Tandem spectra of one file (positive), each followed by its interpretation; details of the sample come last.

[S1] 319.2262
mz: 95.0860, int: 4 [C7H11+]
mz: 123.0440, int: 100 [C7H7O2+]
mz: 149.0605, int: 4 [C9H9O2+]
mz: 163.0758, int: 14 [C10H11O2+]
mz: 291.2340, int: 5
mz: 319.2261, int: 35 [C20H31O3+ (precursor)]
Assignment: C20H31O3+; most likely C20H30O3 as [M+H]+. No structure assigned. Retention 6.0 min.

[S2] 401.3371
mz: 62.0142, int: 5
mz: 72.0809, int: 58 [C4H10N+]
mz: 81.0702, int: 5 [C6H9+]
mz: 95.0855, int: 13 [C7H11+]
mz: 98.0599, int: 6 [C5H8NO+]
mz: 98.9133, int: 6
mz: 145.8831, int: 6
mz: 150.1735, int: 5
mz: 231.8886, int: 6
mz: 250.9892, int: 6
mz: 339.9210, int: 5
mz: 365.3145, int: 9 [C22H41N2O2+]
mz: 366.2990, int: 13 [C22H40NO3+]
mz: 383.3266, int: 21 [C22H43N2O3+]
mz: 384.3137, int: 6
mz: 401.3377, int: 100 [C22H45N2O4+ (precursor)]
Assignment: C22H45N2O4+; most likely C22H44N2O4 as [M+H]+. No structure assigned. Retention 4.3 min.

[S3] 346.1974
mz: 72.0810, int: 100 [C4H10N+]
mz: 86.0965, int: 15 [C5H12N+]
mz: 97.8635, int: 6
mz: 132.1017, int: 13 [C6H14NO2+]
mz: 169.0963, int: 24 [C8H13N2O2+]
mz: 187.1073, int: 13 [C8H15N2O3+]
mz: 215.1030, int: 21 [C9H15N2O4+]
mz: 247.1283, int: 24 [C10H19N2O5+]
Assignment: [M+H]+ of C15H27N3O6; a weak lead is Val-Asp-Ile, CCC(C)C(NC(=O)C(CC(=O)O)NC(=O)C(N)C(C)C)C(=O)O or something close to it. Retention 2.3 min.
Structure candidates for C15H27N3O6 [M+H]+, most likely first: 15% Val-Asp-Ile, CCC(C)C(NC(=O)C(CC(=O)O)NC(=O)C(N)C(C)C)C(=O)O; 6% Val-Asp-Leu, CC(C)CC(NC(=O)C(CC(=O)O)NC(=O)C(N)C(C)C)C(=O)O; 79% none of these

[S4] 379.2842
mz: 95.0857, int: 3
mz: 123.0440, int: 100 [C7H7O2+]
mz: 339.2222, int: 4
mz: 361.2736, int: 51 [C23H37O3+]
mz: 362.2776, int: 10
Assignment: Composition C23H39O4+; not identified further. This scan alone may not settle the call. Retention 6.9 min.

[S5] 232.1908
mz: 55.0548, int: 7 [C4H7+]
mz: 56.0176, int: 4
mz: 72.0812, int: 14 [C4H10N+]
mz: 84.0813, int: 14 [C5H10N+]
mz: 86.0964, int: 6 [C5H12N+]
mz: 88.0077, int: 5
mz: 100.0758, int: 10 [C5H10NO+]
mz: 101.0603, int: 10 [C5H9O2+]
mz: 111.9811, int: 8
mz: 112.0760, int: 24 [C6H10NO+]
mz: 114.1283, int: 7 [C7H16N+]
mz: 120.0813, int: 7 [C8H10N+]
mz: 196.1692, int: 14 [C12H22NO+]
mz: 214.1811, int: 34
mz: 232.1901, int: 100 [C12H26NO3+ (precursor)]
Assignment: C12H26NO3+; most likely C12H25NO3 as [M+H]+. No structure assigned. Retention 2.7 min.

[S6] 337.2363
mz: 75.9130, int: 6
mz: 95.0858, int: 8 [C7H11+]
mz: 113.9178, int: 6
mz: 123.0439, int: 100 [C7H7O2+]
mz: 189.7856, int: 6
mz: 305.2108, int: 57 [C19H29O3+]
mz: 319.1941, int: 11
Assignment: Tentative composition C20H33O4+. Retention 6.6 min.
Structure candidates for C20H32O4 [M+H]+, most likely first: 14% COC(=O)CCCCCCCCCCCCc1cc(O)cc(O)c1 (in silico); 86% none of these

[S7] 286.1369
mz: 70.0653, int: 25 [C4H8N+]
mz: 72.0810, int: 6 [C4H10N+]
mz: 84.0807, int: 27 [C5H10N+]
mz: 100.0760, int: 8 [C5H10NO+]
mz: 110.0712, int: 12 [C5H8N3+]
mz: 124.0393, int: 11 [C6H6NO2+]
mz: 128.1071, int: 6 [C7H14NO+]
mz: 130.0862, int: 8 [C6H12NO2+]
mz: 153.1005, int: 10 [C6H14N2NaO+]
mz: 154.0955, int: 10 [C5H13N3NaO+]
mz: 165.0644, int: 7 [C6H10N2NaO2+]
mz: 171.1487, int: 8 [C9H19N2O+]
mz: 185.0917, int: 23 [C8H13N2O3+]
mz: 196.1059, int: 100 [C7H15N3NaO2+]
mz: 209.0921, int: 6 [C10H13N2O3+]
mz: 214.9626, int: 7
mz: 268.1108, int: 6
mz: 286.1375, int: 46 [C10H21N3NaO5+ (precursor)]
Assignment: Tentative composition C10H21N3NaO5+. This ion alone may not settle the call. Retention 0.3 min.

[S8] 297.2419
mz: 67.0547, int: 10 [C5H7+]
mz: 81.0700, int: 12 [C6H9+]
mz: 85.1012, int: 50 [C6H13+]
mz: 93.0700, int: 11 [C7H9+]
mz: 95.0856, int: 15 [C7H11+]
mz: 107.0853, int: 10 [C8H11+]
mz: 113.0960, int: 56 [C7H13O+]
mz: 121.1011, int: 9 [C9H13+]
mz: 133.1009, int: 18 [C10H13+]
mz: 149.1326, int: 15 [C11H17+]
mz: 158.9275, int: 13
mz: 159.1169, int: 12 [C12H15+]
mz: 186.9224, int: 10
mz: 204.9335, int: 14
mz: 232.9279, int: 100
mz: 250.9388, int: 45
mz: 261.2212, int: 12 [C18H29O+]
mz: 279.2336, int: 24
Assignment: Composition C18H33O3+; not identified further. Retention 4.5 min.

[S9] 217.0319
mz: 95.0412, int: 4
mz: 116.0294, int: 3
mz: 129.0697, int: 7 [C10H9+]
mz: 133.0286, int: 7 [C8H5O2+]
mz: 157.0260, int: 13
mz: 161.0416, int: 7 [C10H9S+]
mz: 184.0515, int: 15 [C12H8O2+•]
mz: 189.0372, int: 5 [C11H9OS+]
mz: 217.0318, int: 100 [C12H9O2S+ (precursor)]
Assignment: Tentative composition C12H9O2S+. Retention 3.8 min.
Structure candidates for C12H8O2S [M+H]+, most likely first: 5% 9-methylfuro[3,2-g]chromene-7-thione, Cc1c2occc2cc2ccc(=S)oc12; 5% 8-hydroxy-4H-benzo[f][1]benzothiol-9-one, O=C1c2sccc2Cc2cccc(O)c21; 3% O=c1c2c(sc3ccc(O)cc13)C=CC2 (in silico); 87% none of these

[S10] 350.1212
mz: 70.0064, int: 5
mz: 70.0654, int: 6 [C4H8N+]
mz: 72.0813, int: 5 [C4H10N+]
mz: 84.0808, int: 11 [C5H10N+]
mz: 95.1256, int: 6
mz: 103.1308, int: 6
mz: 105.0699, int: 12 [C8H9+]
mz: 120.0813, int: 5 [C8H10N+]
mz: 129.1023, int: 9
mz: 136.0753, int: 7 [C8H10NO+]
mz: 143.0315, int: 13 [C4H8NaO4+]
mz: 150.0910, int: 7 [C9H12NO+]
mz: 230.0786, int: 12 [C11H13NNaO3+]
mz: 289.1534, int: 6
mz: 298.9986, int: 6
mz: 350.1212, int: 100 [C15H21NNaO7+ (precursor)]
Assignment: C15H21NNaO7+; most likely C15H21NO7 as [M+Na]+. No structure assigned. This scan alone may not settle the call. Retention 0.5 min.

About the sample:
Sample origin: Rattus
Instrument: Q Exactive
Preparation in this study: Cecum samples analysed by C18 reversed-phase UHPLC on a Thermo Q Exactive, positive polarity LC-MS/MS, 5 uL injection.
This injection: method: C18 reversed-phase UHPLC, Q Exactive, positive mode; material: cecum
Title: SEED - Rat Cecum
Keywords: SEED, CMI, rat, cecum
